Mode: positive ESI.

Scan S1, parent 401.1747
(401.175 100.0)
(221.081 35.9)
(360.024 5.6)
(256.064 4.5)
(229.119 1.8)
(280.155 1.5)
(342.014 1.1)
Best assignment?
Formula candidates: C18H29N2O6S+, score 0.58. The first would be C18H28N2O6S as [M+H]+. If C18H29N2O6S+: main product ions: 280.155 C15H22NO4+, 256.064 C11H14NO4S+, 229.119 C10H17N2O4+, 221.081 C12H13O4+. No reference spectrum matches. Energy setting: 20.

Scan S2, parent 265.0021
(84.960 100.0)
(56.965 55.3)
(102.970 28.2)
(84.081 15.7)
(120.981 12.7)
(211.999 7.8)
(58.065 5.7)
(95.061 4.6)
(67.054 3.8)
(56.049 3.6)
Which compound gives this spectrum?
Probably not a sample metabolite as such: calcium adduct ion, CaC10H9O6+. Energy setting: 60.

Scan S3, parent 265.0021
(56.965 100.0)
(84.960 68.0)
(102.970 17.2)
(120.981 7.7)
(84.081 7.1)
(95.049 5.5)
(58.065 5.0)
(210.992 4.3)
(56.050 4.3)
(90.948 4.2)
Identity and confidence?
Probably not a sample metabolite as such: calcium adduct ion, CaC10H9O6+. Energy setting: 80.

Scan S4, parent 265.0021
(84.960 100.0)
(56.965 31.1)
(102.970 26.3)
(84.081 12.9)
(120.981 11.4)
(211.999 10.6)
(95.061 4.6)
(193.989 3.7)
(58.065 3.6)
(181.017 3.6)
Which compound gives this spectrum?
Probably not a sample metabolite as such: calcium adduct ion, CaC10H9O6+. Energy setting: 50.

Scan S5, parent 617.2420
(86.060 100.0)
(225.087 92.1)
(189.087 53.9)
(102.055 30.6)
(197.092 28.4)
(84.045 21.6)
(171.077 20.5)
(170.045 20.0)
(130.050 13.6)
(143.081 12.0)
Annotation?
By mass alone: 171.077 C7H11N2O3+, 170.045 C7H8NO4+, 143.081 C6H11N2O2+, 130.050 C5H8NO3+, 102.055 C4H8NO2+, 86.060 C4H8NO+, 84.045 C4H6NO+. Possible markers: 84.045 (glutamate or glutamine fragment). Formula: undetermined. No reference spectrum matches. Energy setting: 50.

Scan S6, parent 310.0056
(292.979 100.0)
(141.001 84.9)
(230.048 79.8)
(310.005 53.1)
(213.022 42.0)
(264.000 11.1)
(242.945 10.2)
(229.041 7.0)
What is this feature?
Mass differences fit NH3 to 292.979, CH2O2 to 264.000, SO3 to 230.048. Formula candidates: C9H12NO7S2+, score 0.25; C12H9ClN3O3S+, score 0.24. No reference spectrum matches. Energy setting: 15.

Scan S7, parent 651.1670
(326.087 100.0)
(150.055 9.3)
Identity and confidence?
Ion formula probably C28H31N2O16+. This scan alone may not settle the call. Energy setting: 20.
Fragment ions: m/z 326.087 C14H16NO8+ | m/z 150.055 C8H8NO2+

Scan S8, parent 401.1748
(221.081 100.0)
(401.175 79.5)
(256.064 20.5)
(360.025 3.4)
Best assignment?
Formula candidates: C18H29N2O6S+, score 0.59. The first would be C18H28N2O6S as [M+H]+. If C18H29N2O6S+: fragment formulas: 256.064 C11H14NO4S+, 221.081 C12H13O4+. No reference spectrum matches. Energy setting: 25.

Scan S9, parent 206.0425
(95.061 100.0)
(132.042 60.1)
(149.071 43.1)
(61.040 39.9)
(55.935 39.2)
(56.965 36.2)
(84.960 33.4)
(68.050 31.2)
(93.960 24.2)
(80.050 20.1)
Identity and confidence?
Mass differences fit C2H2O3 to 132.042. By mass alone: 80.050 C5H6N+, 68.050 C4H6N+. Formula: undetermined. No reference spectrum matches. Energy setting: 50.

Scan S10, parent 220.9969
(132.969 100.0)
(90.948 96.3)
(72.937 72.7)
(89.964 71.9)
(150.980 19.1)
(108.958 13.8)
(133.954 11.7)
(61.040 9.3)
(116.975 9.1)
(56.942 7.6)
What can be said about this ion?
Reads as inorganic or metal-containing ion. Energy setting: 60.

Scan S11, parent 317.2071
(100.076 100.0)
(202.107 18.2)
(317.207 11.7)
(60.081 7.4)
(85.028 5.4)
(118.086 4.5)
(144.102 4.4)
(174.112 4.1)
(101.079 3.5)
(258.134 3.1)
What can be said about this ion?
Ion formula probably C15H29N2O5+. Energy setting: 30.
Fragment ions: m/z 317.207 precursor | m/z 202.107 C9H16NO4+ | m/z 174.112 C8H16NO3+ | m/z 144.102 C7H14NO2+ | m/z 118.086 C5H12NO2+ | m/z 100.076 C5H10NO+ | m/z 85.028 C4H5O2+ | m/z 60.081 C3H10N+
Possible structures for C15H28N2O5 [M+H]+ (probability): CCC(=O)NCCCCC(=O)OC(CC(=O)[O-])C[N+](C)(C)C (in silico), p=0.12 | none of these, p=0.88

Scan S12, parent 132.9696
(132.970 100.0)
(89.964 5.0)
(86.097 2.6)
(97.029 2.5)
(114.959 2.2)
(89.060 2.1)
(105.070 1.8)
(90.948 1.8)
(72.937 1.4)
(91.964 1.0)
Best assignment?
Probably not a sample metabolite as such: iron adduct ion, FeCH5N2O2+. Energy setting: 10.

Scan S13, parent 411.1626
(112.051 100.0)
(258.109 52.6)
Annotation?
Ion formula probably C16H23N6O7+. Energy setting: 15.
Fragment ions: m/z 258.109 C10H16N3O5+ | m/z 112.051 C4H6N3O+
Possible structures for C16H22N6O7 [M+H]+ (probability): COCC(N=[N+]=[N-])C1OC(n2ccc(NC(C)=O)nc2=O)C(OC(C)=O)C1OC, p=0.37 | none of these, p=0.63

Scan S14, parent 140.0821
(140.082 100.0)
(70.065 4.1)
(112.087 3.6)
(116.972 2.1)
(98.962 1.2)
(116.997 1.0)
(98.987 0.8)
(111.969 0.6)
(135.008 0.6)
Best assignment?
Ion formula probably C6H10N3O+. Energy setting: 15.
Fragment ions: m/z 140.082 precursor | m/z 112.087 C5H10N3+ | m/z 70.065 C4H8N+

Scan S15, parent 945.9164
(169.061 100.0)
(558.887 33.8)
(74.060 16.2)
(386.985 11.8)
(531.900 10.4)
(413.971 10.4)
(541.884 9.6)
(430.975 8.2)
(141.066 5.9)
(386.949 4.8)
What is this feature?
By mass alone: 169.061 C7H9N2O3+, 141.066 C6H9N2O2+, 74.060 C3H8NO+. Formula: undetermined. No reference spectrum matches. Energy setting: 25.

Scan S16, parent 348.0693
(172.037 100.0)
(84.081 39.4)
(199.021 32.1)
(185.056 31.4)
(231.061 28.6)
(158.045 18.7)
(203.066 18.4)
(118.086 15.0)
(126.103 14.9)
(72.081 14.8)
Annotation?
Ion C14H15NNaO8+, likely [M+Na]+ of C14H15NO8; structure open. Energy setting: 25.
Fragment ions: m/z 199.021 C6H8NaO6+ | m/z 172.037 C8H7NNaO2+ | m/z 158.045 C6H8NO4+ | m/z 84.081 C5H10N+ | m/z 72.081 C4H10N+

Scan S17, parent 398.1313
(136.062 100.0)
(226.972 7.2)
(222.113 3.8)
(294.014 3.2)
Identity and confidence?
By mass alone: 136.062 C5H6N5+. Possible markers: 136.062 (protonated adenine). Formula candidates: C15H20N5O8+, score 0.69. The first would be C15H19N5O8 as [M+H]+. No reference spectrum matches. Energy setting: 30.

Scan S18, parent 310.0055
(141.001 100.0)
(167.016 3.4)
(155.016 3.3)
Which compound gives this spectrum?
Formula candidates: C9H12NO7S2+, score 0.38; C12H9ClN3O3S+, score 0.10. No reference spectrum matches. Energy setting: 40.

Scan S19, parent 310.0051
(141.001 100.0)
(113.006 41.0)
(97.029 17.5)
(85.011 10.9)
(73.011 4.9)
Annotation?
By mass alone: 97.029 C5H5O2+. Formula candidates: C12H9ClN3O3S+, score 0.32; C9H12NO7S2+, score 0.24. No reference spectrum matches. Energy setting: 60.

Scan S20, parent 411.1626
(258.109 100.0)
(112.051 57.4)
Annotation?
Ion formula probably C16H23N6O7+. Energy setting: 10.
Fragment ions: m/z 258.109 C10H16N3O5+ | m/z 112.051 C4H6N3O+
Possible structures for C16H22N6O7 [M+H]+ (probability): COCC(N=[N+]=[N-])C1OC(n2ccc(NC(C)=O)nc2=O)C(OC(C)=O)C1OC, p=0.37 | none of these, p=0.63

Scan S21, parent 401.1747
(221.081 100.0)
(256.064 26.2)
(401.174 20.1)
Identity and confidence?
Formula candidates: C18H29N2O6S+, score 0.62. The first would be C18H28N2O6S as [M+H]+. If C18H29N2O6S+: fragments: 256.064 C11H14NO4S+, 221.081 C12H13O4+. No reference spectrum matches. Energy setting: 30.

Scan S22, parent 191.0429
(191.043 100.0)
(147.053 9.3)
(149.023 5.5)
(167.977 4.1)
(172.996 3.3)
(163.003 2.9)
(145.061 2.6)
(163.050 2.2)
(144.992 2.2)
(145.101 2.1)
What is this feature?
Mass differences fit CO2 to 147.053. Formula: undetermined. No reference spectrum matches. Energy setting: 10.

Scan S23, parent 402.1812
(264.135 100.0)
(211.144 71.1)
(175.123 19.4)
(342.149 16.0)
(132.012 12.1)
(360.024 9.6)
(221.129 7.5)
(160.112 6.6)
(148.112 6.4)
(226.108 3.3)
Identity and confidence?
By mass alone: 160.112 C11H14N+, 148.112 C10H14N+. Formula candidates: C24H24N3O3+, score 0.12. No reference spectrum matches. Energy setting: 25.

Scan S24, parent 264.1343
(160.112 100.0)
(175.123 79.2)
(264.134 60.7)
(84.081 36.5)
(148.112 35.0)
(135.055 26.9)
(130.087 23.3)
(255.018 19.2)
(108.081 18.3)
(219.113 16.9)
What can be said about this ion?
Ion formula probably C13H18N3O3+. Energy setting: 20.
Fragment ions: m/z 264.134 precursor | m/z 219.113 C12H15N2O2+ | m/z 175.123 C11H15N2+ | m/z 160.112 C11H14N+ | m/z 148.112 C10H14N+ | m/z 135.055 C7H7N2O+ | m/z 130.087 C6H12NO2+ | m/z 108.081 C7H10N+ | m/z 84.081 C5H10N+

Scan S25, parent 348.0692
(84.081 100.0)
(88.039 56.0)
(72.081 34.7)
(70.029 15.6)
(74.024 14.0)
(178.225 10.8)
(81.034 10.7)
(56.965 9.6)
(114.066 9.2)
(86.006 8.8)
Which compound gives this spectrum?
Ion C14H15NNaO8+, likely [M+Na]+ of C14H15NO8; structure open. This scan alone may not settle the call. Energy setting: 60.
Fragment ions: m/z 88.039 C3H6NO2+ | m/z 84.081 C5H10N+ | m/z 81.034 C5H5O+ | m/z 74.024 C2H4NO2+ | m/z 72.081 C4H10N+ | m/z 70.029 C3H4NO+

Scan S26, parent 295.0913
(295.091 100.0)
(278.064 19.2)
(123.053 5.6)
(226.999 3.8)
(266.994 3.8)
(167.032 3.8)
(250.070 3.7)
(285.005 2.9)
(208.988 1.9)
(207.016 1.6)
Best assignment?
Mass differences fit NH3 to 278.064, CH3NO to 250.070. Formula: undetermined. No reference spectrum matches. Energy setting: 20.

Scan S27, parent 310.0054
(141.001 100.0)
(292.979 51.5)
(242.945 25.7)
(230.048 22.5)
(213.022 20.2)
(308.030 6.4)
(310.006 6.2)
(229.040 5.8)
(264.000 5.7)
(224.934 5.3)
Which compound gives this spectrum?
Mass differences fit NH3 to 292.979, SO3 to 230.048. Formula candidates: C9H12NO7S2+, score 0.49; C12H9ClN3O3S+, score 0.26. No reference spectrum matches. Energy setting: 20.

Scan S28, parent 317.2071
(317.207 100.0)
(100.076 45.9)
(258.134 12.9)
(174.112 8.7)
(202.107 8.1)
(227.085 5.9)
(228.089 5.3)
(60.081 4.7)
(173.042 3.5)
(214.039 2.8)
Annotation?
Ion formula probably C15H29N2O5+. Energy setting: 20.
Fragment ions: m/z 317.207 precursor | m/z 258.134 C12H20NO5+ | m/z 202.107 C9H16NO4+ | m/z 174.112 C8H16NO3+ | m/z 100.076 C5H10NO+ | m/z 60.081 C3H10N+
Possible structures for C15H28N2O5 [M+H]+ (probability): CCC(=O)NCCCCC(=O)OC(CC(=O)[O-])C[N+](C)(C)C (in silico), p=0.12 | none of these, p=0.88

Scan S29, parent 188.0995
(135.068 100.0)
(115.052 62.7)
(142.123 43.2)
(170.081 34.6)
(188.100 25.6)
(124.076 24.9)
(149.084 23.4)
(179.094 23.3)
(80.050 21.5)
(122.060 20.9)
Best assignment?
By mass alone: 142.123 C8H16NO+. Formula: undetermined. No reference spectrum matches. Energy setting: 20.

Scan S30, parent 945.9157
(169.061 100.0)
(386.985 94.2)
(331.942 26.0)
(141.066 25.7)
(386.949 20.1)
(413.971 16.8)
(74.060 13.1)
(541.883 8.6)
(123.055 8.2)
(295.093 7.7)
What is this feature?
By mass alone: 169.061 C7H9N2O3+, 141.066 C6H9N2O2+, 123.055 C6H7N2O+, 74.060 C3H8NO+. Formula: undetermined. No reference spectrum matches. Energy setting: 40.

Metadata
Study organism: Homo sapiens
Title: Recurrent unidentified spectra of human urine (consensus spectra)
